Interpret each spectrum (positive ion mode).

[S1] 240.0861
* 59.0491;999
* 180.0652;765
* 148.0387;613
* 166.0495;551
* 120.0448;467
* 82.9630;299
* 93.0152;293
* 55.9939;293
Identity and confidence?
Tentative composition C11H14NO5+. (p = 0.73) The spectrum may be mixed. Eluted at 0.8 min. Collision energy 50.
Peaks: m/z 180.0652 C9H10NO3+ loss of C2H4O2; m/z 166.0495 C8H8NO3+ loss of C3H6O2; m/z 148.0387 C8H6NO2+ loss of C3H8O3; m/z 120.0448 C7H6NO+ loss of C4H8O4; m/z 59.0491 C3H7O+ loss of C8H7NO4

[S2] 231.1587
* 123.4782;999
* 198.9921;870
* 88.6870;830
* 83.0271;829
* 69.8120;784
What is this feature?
Tentative composition C12H23O4+. A better scan would help confirm this. Much of the strong signal is not assigned to this ion. Eluted at 0.9 min. Collision energy 50.

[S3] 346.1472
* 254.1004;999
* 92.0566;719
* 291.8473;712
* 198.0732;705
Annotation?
Composition C18H21N2O5+; not identified further. The selected precursor is its M+1 isotope peak. The spectrum may be mixed. Eluted at 0.9 min. Collision energy 50.

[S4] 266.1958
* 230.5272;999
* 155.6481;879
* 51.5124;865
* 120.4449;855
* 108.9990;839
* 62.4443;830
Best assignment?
Composition C12H28NO5+; not identified further. This ion alone may not settle the call. Much of the strong signal is not assigned to this ion. Eluted at 0.9 min. Collision energy 50.

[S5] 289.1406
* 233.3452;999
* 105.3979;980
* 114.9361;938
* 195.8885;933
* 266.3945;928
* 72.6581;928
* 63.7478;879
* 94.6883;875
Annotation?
Tentative composition C12H26KO5+. This ion alone may not settle the call. Much of the strong signal is not assigned to this ion. Eluted at 0.9 min. Collision energy 50.

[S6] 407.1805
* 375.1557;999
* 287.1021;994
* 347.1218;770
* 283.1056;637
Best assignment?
Tentative composition C20H27N2O7+. (p = 0.51). Eluted at 0.9 min. Collision energy 50.
Peaks: m/z 375.1557 C19H23N2O6+ loss of CH4O; m/z 287.1021 C15H15N2O4+ loss of C5H12O3; m/z 283.1056 C13H17NO6+•

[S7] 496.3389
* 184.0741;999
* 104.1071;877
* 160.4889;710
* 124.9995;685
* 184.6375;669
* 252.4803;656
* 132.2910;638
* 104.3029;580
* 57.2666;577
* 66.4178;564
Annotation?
Composition C24H51NO7P+; not identified further. Much of the strong signal is not assigned to this ion. Eluted at 1.0 min. Collision energy 50.

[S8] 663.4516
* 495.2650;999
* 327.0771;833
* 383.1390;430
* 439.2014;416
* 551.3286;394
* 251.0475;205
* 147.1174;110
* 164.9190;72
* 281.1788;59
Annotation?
Likely Tris(2,4-di-tert-butylphenyl)phosphate, CC(C)(C)c1ccc(OP(=O)(Oc2ccc(C(C)(C)C)cc2C(C)(C)C)Oc2ccc(C(C)(C)C)cc2C(C)(C)C)c(C(C)(C)C)c1 or a close isomer (C42H63O4P, [M+H]+). (p = 0.78). Eluted at 1.3 min. Collision energy 50.
Peaks: m/z 551.3286 C34H48O4P+ loss of C8H16; m/z 495.2650 C30H40O4P+ loss of C12H24; m/z 327.0771 C18H16O4P+; m/z 251.0475 C12H12O4P+; m/z 147.1174 C11H15+
Chance of each structure for C42H63O4P [M+H]+: 0.30 Tris(2,4-di-tert-butylphenyl)phosphate, CC(C)(C)c1ccc(OP(=O)(Oc2ccc(C(C)(C)C)cc2C(C)(C)C)Oc2ccc(C(C)(C)C)cc2C(C)(C)C)c(C(C)(C)C)c1; 0.05 tris(3,5-ditert-butylphenyl) phosphate, CC(C)(C)c1cc(OP(=O)(Oc2cc(C(C)(C)C)cc(C(C)(C)C)c2)Oc2cc(C(C)(C)C)cc(C(C)(C)C)c2)cc(C(C)(C)C)c1; 0.05 tris[2-(2,4,4-trimethylpentan-2-yl)phenyl] phosphate, CC(C)(C)CC(C)(C)c1ccccc1OP(=O)(Oc1ccccc1C(C)(C)CC(C)(C)C)Oc1ccccc1C(C)(C)CC(C)(C)C; 0.60 none of these

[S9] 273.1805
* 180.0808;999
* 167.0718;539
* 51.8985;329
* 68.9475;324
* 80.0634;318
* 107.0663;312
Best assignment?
Tentative composition C13H25N2O4+. This ion alone may not settle the call. Much of the strong signal is not assigned to this ion. The spectrum may be mixed. Eluted at 1.5 min. Collision energy 50.

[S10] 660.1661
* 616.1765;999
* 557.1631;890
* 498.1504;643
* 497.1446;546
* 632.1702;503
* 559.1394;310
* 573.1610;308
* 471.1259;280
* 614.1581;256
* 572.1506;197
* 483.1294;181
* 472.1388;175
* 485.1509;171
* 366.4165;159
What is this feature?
Neutral losses: CO2 to 616.1765. No formula scored well. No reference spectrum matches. Eluted at 1.6 min. Collision energy 50.

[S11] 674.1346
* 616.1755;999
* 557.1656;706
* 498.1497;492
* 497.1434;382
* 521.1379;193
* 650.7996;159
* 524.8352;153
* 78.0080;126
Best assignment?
No formula scored well. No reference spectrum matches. Eluted at 2.1 min. Collision energy 50.

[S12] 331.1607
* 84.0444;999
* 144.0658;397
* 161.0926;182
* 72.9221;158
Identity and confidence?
Tentative composition C13H23N4O6+. (p = 0.83). Eluted at 2.3 min. Collision energy 50.
Peaks: m/z 161.0926 C6H13N2O3+ loss of C7H10N2O3; m/z 144.0658 C6H10NO3+ loss of C7H13N3O3; m/z 84.0444 C4H6NO+

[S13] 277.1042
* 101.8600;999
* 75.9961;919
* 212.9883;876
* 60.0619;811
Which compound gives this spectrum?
Tentative composition C10H22KO6+. This ion alone may not settle the call. Much of the strong signal is not assigned to this ion. Eluted at 3.7 min. Collision energy 50.

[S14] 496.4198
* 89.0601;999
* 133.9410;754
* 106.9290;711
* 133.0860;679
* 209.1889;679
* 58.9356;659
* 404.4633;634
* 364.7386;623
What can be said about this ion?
Tentative composition C26H58NO7+. Much of the strong signal is not assigned to this ion. Eluted at 3.8 min. Collision energy 50.

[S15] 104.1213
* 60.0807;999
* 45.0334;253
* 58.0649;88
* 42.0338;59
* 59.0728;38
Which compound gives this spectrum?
No formula scored well. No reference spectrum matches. The spectrum may be mixed. Eluted at 3.8 min. Collision energy 50.

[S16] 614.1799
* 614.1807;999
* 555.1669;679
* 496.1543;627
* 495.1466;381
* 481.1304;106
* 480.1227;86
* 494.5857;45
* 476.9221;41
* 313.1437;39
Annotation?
Formula candidates: C37H28NO8+ (score 0.52, explains 88%). If right, neutral C37H27NO8, [M+H]+. Assuming C37H28NO8+: assigned ions: 496.1543 C33H22NO4+, 480.1227 C32H18NO4+. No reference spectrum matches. Eluted at 3.9 min. Collision energy 50.

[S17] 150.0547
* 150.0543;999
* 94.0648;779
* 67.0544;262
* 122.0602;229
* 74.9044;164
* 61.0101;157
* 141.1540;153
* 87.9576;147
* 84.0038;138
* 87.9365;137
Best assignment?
Composition C8H8NO2+; not identified further. A better scan would help confirm this. (p = 0.98). Eluted at 4.3 min. Collision energy 50.
Peaks: m/z 150.0543 C8H8NO2+ precursor; m/z 122.0602 C7H8NO+ loss of CO; m/z 94.0648 C6H8N+ loss of C2O2; m/z 67.0544 C5H7+ loss of C3HNO2
Chance of each structure for C8H9NO3 [M+H-H2O]+: 0.27 Pyridoxal, Cc1ncc(CO)c(C=O)c1O; 0.73 none of these

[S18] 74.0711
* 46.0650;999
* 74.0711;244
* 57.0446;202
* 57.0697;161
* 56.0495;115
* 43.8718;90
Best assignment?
Ion C2H8N3+, likely [M+H]+ of C2H7N3; structure open. The spectrum may be mixed. Eluted at 4.3 min. Collision energy 50.

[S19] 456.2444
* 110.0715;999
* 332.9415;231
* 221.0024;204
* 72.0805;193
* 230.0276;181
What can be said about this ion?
Low-mass fragments fit 110.0715 C5H8N3+, 72.0805 C4H10N+. Commonly read as 110.0715 (histidine immonium), though other structures fit. Formula candidates: C20H34N5O7+ (score 0.23, explains 83%). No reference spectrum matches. Eluted at 4.7 min. Collision energy 50.

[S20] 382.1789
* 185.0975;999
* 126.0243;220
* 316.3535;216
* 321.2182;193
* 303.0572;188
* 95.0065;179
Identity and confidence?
Formula candidates: C18H28N3O4S+ (score 0.17, explains 45%). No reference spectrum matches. Eluted at 4.7 min. Collision energy 50.

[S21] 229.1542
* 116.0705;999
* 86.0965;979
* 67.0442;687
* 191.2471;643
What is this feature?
Tentatively H-Ile-Pro-OH, CCC(C)C(N)C(=O)N1CCCC1C(=O)O or a related isomer (C11H20N2O3, [M+H]+). Likely class: Carboxylic acids and derivatives. (p = 0.56). Eluted at 4.7 min. Collision energy 50.
Peaks: m/z 116.0705 C5H10NO2+ loss of C6H11NO; m/z 86.0965 C5H12N+ loss of C6H9NO3
Chance of each structure for C11H20N2O3 [M+H]+: 0.32 H-Ile-Pro-OH, CCC(C)C(N)C(=O)N1CCCC1C(=O)O; 0.06 Leucylproline, CC(C)CC(N)C(=O)N1CCCC1C(=O)O; 0.62 none of these

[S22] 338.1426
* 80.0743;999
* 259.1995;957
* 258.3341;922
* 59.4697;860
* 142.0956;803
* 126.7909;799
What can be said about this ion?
Composition C12H21N5NaO5+; not identified further. This ion alone may not settle the call. Much of the strong signal is not assigned to this ion. Eluted at 5.1 min. Collision energy 50.

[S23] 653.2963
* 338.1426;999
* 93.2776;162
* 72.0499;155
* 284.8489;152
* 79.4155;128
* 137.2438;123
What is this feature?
Ion C24H42N10NaO10+, likely [2M+Na]+ of C12H21N5O5; structure open. This ion alone may not settle the call. (p = 0.73). Eluted at 5.9 min. Collision energy 50.

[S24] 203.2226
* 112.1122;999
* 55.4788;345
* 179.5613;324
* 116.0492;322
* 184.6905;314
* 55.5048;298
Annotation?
Composition C10H27N4+; not identified further. A better scan would help confirm this. Much of the strong signal is not assigned to this ion. Eluted at 5.9 min. Collision energy 50.

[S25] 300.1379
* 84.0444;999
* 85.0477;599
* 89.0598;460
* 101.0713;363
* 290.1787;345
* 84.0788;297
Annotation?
Composition C12H19N4O5+; not identified further. Likely class: Carboxylic acids and derivatives. The selected precursor is its M+1 isotope peak. (p = 0.97) The spectrum may be mixed. Eluted at 6.1 min. Collision energy 50.

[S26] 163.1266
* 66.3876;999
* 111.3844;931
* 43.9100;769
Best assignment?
Tentative composition C6H16N3O2+. The selected precursor is its M+1 isotope peak. Eluted at 6.1 min. Collision energy 50.

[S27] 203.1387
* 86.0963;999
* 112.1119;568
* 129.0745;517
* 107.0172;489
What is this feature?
Tentative composition C9H19N2O3+. (p = 0.89). Eluted at 6.4 min. Collision energy 50.
Peaks: m/z 112.1119 C7H14N+ loss of C2H5NO3; m/z 86.0963 C5H12N+ loss of C4H7NO3
Chance of each structure for C9H18N2O3 [M+H]+: 0.15 Leu-ala, CC(C)CC(N)C(=O)NC(C)C(=O)O; 0.03 Ala-Ile, CCC(C)C(NC(=O)C(C)N)C(=O)O; 0.82 none of these

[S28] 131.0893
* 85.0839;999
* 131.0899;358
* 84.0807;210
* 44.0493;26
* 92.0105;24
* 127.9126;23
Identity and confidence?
Composition C6H12NO2+; not identified further. The selected precursor is its M+1 isotope peak. Eluted at 6.7 min. Collision energy 50.

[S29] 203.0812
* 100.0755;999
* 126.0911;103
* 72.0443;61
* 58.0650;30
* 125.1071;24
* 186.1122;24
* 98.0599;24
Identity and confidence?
Composition C11H11N2O2+; not identified further. This ion alone may not settle the call. The spectrum may be mixed. Eluted at 7.0 min. Collision energy 50.

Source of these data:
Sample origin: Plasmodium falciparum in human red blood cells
MS platform: Thermo Orbitrap Exploris 240
Material: red blood cells
Strain: PfD7-GFP
Treatment: vehicle (DMSO)
Time: 8 h
Health: infected
Sample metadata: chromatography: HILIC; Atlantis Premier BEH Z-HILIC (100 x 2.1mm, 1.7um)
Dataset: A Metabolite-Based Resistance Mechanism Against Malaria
